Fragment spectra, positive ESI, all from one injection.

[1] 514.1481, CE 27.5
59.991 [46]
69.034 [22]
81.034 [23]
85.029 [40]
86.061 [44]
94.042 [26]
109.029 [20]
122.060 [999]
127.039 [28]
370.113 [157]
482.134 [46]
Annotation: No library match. Formula candidates: C22H29NO11P+, score 0.08. Low-mass fragments fit 122.060 C7H8NO+.

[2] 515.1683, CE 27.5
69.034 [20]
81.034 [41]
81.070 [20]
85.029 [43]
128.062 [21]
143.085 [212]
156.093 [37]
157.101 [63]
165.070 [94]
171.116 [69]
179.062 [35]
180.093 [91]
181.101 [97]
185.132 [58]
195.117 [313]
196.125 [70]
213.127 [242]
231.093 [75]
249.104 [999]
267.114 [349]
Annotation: Ion formula probably C24H32ClO10+.
Fragment ions: 267.114: C15H20ClO2+; 249.104: C15H18ClO+; 231.093: C15H16Cl+; 213.127: C15H17O+; 195.117: C15H15+; 185.132: C14H17+; 181.101: C14H13+; 171.116: C13H15+; 165.070: C13H9+; 157.101: C12H13+; 143.085: C11H11+; 85.029: C4H5O2+; 81.034: C5H5O+

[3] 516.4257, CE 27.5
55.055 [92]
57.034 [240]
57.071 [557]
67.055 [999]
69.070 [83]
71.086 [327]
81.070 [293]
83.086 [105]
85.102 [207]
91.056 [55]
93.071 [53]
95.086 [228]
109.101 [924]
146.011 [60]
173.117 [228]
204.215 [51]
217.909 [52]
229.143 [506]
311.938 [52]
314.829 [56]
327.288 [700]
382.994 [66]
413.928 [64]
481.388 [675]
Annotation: Ion formula probably C29H58NO6+.
Fragment ions: 481.388: C29H53O5+ loss of H2O + NH3; 229.143: C12H21O4+; 173.117: C9H17O3+; 109.101: C8H13+; 95.086: C7H11+; 93.071: C7H9+; 85.102: C6H13+; 83.086: C6H11+; 81.070: C6H9+; 71.086: C5H11+; 69.070: C5H9+; 67.055: C5H7+; 57.071: C4H9+; 57.034: C3H5O+; 55.055: C4H7+

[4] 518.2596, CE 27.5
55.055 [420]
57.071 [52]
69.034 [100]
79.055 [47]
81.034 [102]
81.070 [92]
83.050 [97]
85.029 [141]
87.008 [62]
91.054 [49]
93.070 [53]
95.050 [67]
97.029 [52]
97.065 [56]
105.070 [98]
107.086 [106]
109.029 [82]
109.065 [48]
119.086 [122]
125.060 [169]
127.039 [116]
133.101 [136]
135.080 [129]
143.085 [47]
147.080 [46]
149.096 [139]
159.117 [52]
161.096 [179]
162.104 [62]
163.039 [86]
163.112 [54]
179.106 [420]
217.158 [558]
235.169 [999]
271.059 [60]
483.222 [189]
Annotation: Ion C24H40NO11+, likely [M+NH4]+ of C24H36O11; structure open.
Fragment ions: 483.222: C24H35O10+ loss of H2O + NH3; 271.059: C15H11O5+; 235.169: C15H23O2+; 217.158: C15H21O+; 179.106: C11H15O2+; 163.112: C11H15O+; 163.039: C9H7O3+; 161.096: C11H13O+; 159.117: C12H15+; 149.096: C10H13O+; 147.080: C10H11O+; 143.085: C11H11+; 135.080: C9H11O+; 133.101: C10H13+; 127.039: C6H7O3+; 125.060: C7H9O2+; 119.086: C9H11+; 109.065: C7H9O+; 109.029: C6H5O2+; 107.086: C8H11+; 105.070: C8H9+; 97.065: C6H9O+; 97.029: C5H5O2+; 95.050: C6H7O+; 93.070: C7H9+; 91.054: C7H7+; 87.008: C3H3O3+; 85.029: C4H5O2+; 83.050: C5H7O+; 81.070: C6H9+; 81.034: C5H5O+; 79.055: C6H7+; 69.034: C4H5O+; 57.071: C4H9+; 55.055: C4H7+

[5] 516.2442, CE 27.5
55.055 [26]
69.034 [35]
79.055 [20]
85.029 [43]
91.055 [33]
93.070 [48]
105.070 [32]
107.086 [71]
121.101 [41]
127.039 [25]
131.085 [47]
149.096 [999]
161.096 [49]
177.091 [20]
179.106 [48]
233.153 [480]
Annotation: Ion C24H38NO11+, likely [M+NH4]+ of C24H34O11; structure open.
Fragment ions: 233.153: C15H21O2+; 179.106: C11H15O2+; 161.096: C11H13O+; 149.096: C10H13O+; 131.085: C10H11+; 121.101: C9H13+; 107.086: C8H11+; 93.070: C7H9+; 85.029: C4H5O2+

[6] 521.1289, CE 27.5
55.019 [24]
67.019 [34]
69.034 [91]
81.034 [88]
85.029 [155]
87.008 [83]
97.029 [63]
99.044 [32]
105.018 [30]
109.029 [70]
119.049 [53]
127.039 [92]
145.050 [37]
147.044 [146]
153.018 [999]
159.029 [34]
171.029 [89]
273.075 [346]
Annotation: [M+H]+ of C24H24O13; a weak lead is O=C(O)CC(=O)OCC1OC(Oc2cc(O)c3c(c2)OC(c2ccc(O)cc2)CC3=O)C(O)C(O)C1O or something close to it. Class: Flavonoids.
Fragment ions: 273.075: C15H13O5+; 171.029: C7H7O5+; 153.018: C7H5O4+; 147.044: C9H7O2+; 127.039: C6H7O3+; 119.049: C8H7O+; 109.029: C6H5O2+; 97.029: C5H5O2+; 87.008: C3H3O3+; 85.029: C4H5O2+; 81.034: C5H5O+; 69.034: C4H5O+
Chance of each structure for C24H24O13 [M+H]+: O=C(O)CC(=O)OCC1OC(Oc2cc(O)c3c(c2)OC(c2ccc(O)cc2)CC3=O)C(O)C(O)C1O: 0.18; other: 0.82

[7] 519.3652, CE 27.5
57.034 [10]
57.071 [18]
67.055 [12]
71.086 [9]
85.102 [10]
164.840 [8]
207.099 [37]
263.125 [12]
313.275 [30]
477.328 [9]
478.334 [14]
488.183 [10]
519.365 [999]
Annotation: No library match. No formula scored well. Low-mass fragments fit 85.102 C6H13+, 71.086 C5H11+.

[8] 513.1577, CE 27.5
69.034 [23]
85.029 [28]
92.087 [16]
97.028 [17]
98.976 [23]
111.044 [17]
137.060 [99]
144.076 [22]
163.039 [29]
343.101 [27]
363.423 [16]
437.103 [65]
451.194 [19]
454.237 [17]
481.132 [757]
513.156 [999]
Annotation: Ion formula probably C21H30NaO13+.
Fragment ions: 513.156: precursor; 481.132: C20H26NaO12+ loss of CH4O; 137.060: C8H9O2+

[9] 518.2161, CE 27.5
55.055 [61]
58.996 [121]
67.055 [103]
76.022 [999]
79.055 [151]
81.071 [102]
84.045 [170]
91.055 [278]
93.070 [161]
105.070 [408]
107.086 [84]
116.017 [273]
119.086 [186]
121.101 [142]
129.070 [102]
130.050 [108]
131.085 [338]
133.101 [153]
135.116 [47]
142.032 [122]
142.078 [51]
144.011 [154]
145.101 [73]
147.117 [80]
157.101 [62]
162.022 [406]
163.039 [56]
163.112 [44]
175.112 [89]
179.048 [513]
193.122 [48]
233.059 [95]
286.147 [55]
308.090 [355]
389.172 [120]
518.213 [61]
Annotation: Ion C22H36N3O9S+, likely [M+H]+ of C22H35N3O9S; structure open. Class: Carboxylic acids and derivatives.
Fragment ions: 518.213: precursor; 308.090: C10H18N3O6S+; 286.147: C14H24NO3S+; 193.122: C12H17O2+; 175.112: C12H15O+; 163.112: C11H15O+; 163.039: C9H7O3+; 162.022: C5H8NO3S+; 157.101: C12H13+; 147.117: C11H15+; 145.101: C11H13+; 144.011: C5H6NO2S+; 142.032: C6H8NOS+; 135.116: C10H15+; 133.101: C10H13+; 131.085: C10H11+; 130.050: C5H8NO3+; 129.070: C10H9+; 121.101: C9H13+; 119.086: C9H11+; 116.017: C4H6NOS+; 107.086: C8H11+; 105.070: C8H9+; 93.070: C7H9+; 91.055: C7H7+; 84.045: C4H6NO+; 81.071: C6H9+; 79.055: C6H7+; 76.022: C2H6NS+; 67.055: C5H7+; 58.996: C2H3S+; 55.055: C4H7+

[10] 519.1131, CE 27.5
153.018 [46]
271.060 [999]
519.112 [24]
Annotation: [M+H]+ of C24H22O13; probably O=C(O)CC(=O)OCC1OC(Oc2cc(O)c3c(=O)cc(-c4ccc(O)cc4)oc3c2)C(O)C(O)C1O or a near isomer.
Fragment ions: 519.112: precursor; 271.060: C15H11O5+; 153.018: C7H5O4+

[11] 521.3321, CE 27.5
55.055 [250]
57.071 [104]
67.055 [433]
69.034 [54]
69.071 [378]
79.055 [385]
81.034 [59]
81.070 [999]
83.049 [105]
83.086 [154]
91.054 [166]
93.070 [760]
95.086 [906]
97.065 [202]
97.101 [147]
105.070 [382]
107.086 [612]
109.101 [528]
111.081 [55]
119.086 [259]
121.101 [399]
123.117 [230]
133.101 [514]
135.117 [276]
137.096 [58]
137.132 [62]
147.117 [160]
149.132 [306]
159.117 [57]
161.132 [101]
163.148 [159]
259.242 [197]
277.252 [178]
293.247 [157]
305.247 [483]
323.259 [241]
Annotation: Ion C26H49O10+, likely [M+H]+ of C26H48O10; structure open.
Fragment ions: 323.259: C20H35O3+ loss of C6H14O7; 293.247: C19H33O2+; 277.252: C19H33O+; 259.242: C19H31+; 163.148: C12H19+; 161.132: C12H17+; 159.117: C12H15+; 149.132: C11H17+; 147.117: C11H15+; 137.132: C10H17+; 137.096: C9H13O+; 135.117: C10H15+; 133.101: C10H13+; 123.117: C9H15+; 121.101: C9H13+; 119.086: C9H11+; 111.081: C7H11O+; 109.101: C8H13+; 107.086: C8H11+; 105.070: C8H9+; 97.101: C7H13+; 97.065: C6H9O+; 95.086: C7H11+; 93.070: C7H9+; 91.054: C7H7+; 83.086: C6H11+; 83.049: C5H7O+; 81.070: C6H9+; 81.034: C5H5O+; 79.055: C6H7+; 69.071: C5H9+; 69.034: C4H5O+; 67.055: C5H7+; 57.071: C4H9+; 55.055: C4H7+

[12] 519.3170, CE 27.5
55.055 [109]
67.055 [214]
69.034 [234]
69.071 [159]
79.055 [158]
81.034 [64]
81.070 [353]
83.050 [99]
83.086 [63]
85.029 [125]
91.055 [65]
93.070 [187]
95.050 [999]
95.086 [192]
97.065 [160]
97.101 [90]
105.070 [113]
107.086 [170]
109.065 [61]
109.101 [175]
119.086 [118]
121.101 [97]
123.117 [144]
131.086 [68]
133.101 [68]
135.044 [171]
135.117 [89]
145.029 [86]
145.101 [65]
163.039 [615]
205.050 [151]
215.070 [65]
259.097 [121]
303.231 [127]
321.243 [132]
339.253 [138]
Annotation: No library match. No formula scored well. Low-mass fragments fit 145.101 C11H13+, 135.117 C10H15+, 133.101 C10H13+, 131.086 C10H11+, 123.117 C9H15+, 121.101 C9H13+, 119.086 C9H11+, 109.101 C8H13+, 109.065 C7H9O+, 107.086 C8H11+, 105.070 C8H9+, 97.101 C7H13+, 97.065 C6H9O+, 95.086 C7H11+, 95.050 C6H7O+, 93.070 C7H9+, 91.055 C7H7+, 85.029 C4H5O2+, 83.050 C5H7O+, 81.070 C6H9+, 81.034 C5H5O+, 79.055 C6H7+, 67.055 C5H7+.

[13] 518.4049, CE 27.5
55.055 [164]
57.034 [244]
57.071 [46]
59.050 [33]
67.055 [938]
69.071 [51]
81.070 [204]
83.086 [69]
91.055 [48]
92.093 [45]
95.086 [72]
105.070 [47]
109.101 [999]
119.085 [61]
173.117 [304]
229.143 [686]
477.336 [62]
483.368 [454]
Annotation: Ion formula probably C28H56NO7+.
Fragment ions: 483.368: C28H51O6+ loss of H2O + NH3; 229.143: C12H21O4+; 173.117: C9H17O3+; 119.085: C9H11+; 109.101: C8H13+; 105.070: C8H9+; 95.086: C7H11+; 91.055: C7H7+; 83.086: C6H11+; 81.070: C6H9+; 69.071: C5H9+; 67.055: C5H7+; 57.071: C4H9+; 57.034: C3H5O+; 55.055: C4H7+

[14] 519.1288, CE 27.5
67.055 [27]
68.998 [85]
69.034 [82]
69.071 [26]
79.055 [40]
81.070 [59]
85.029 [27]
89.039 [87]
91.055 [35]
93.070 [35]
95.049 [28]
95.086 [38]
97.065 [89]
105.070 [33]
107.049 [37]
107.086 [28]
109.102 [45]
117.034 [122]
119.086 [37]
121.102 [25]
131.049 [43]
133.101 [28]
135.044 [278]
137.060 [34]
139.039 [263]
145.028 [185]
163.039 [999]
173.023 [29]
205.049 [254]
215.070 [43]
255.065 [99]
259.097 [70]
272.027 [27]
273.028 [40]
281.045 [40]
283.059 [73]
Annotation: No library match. No formula scored well. Low-mass fragments fit 139.039 C7H7O3+, 97.065 C6H9O+, 89.039 C7H5+, 81.070 C6H9+.

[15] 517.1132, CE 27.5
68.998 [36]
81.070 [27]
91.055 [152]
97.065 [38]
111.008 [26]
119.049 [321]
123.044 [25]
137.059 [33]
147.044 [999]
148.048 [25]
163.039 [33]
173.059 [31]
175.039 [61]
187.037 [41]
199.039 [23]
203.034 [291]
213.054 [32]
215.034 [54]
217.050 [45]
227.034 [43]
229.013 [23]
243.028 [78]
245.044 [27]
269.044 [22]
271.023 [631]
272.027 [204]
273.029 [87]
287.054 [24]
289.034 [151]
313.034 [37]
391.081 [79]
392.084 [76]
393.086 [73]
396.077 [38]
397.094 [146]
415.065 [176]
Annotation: Ion formula probably C28H21O10+.
Fragment ions: 391.081: C22H15O7+ loss of C6H6O3; 289.034: C14H9O7+; 243.028: C13H7O5+; 227.034: C13H7O4+; 217.050: C12H9O4+; 215.034: C12H7O4+; 203.034: C11H7O4+; 175.039: C10H7O3+; 147.044: C9H7O2+; 119.049: C8H7O+; 91.055: C7H7+

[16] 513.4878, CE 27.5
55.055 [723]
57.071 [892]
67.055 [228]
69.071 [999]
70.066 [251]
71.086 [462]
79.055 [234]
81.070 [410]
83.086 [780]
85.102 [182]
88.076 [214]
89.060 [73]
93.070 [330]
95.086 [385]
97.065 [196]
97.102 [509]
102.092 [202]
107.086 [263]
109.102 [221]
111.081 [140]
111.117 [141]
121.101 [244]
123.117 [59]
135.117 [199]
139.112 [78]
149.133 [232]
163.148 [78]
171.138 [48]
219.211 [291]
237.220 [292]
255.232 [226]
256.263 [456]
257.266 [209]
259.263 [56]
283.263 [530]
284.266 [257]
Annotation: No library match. No formula scored well. Low-mass fragments fit 163.148 C12H19+, 149.133 C11H17+, 139.112 C9H15O+, 135.117 C10H15+, 123.117 C9H15+, 121.101 C9H13+, 111.117 C8H15+, 111.081 C7H11O+, 109.102 C8H13+, 107.086 C8H11+, 102.092 C5H12NO+, 97.102 C7H13+, 97.065 C6H9O+, 95.086 C7H11+, 93.070 C7H9+, 88.076 C4H10NO+, 85.102 C6H13+, 83.086 C6H11+, 81.070 C6H9+, 67.055 C5H7+.

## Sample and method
Organism listed for the study: Alsophila spinulosa
Mass spectrometer: Q Exactive
Dataset: Reference metabolome of Alsophila spinulosa, several tissues, redundant spectra removed
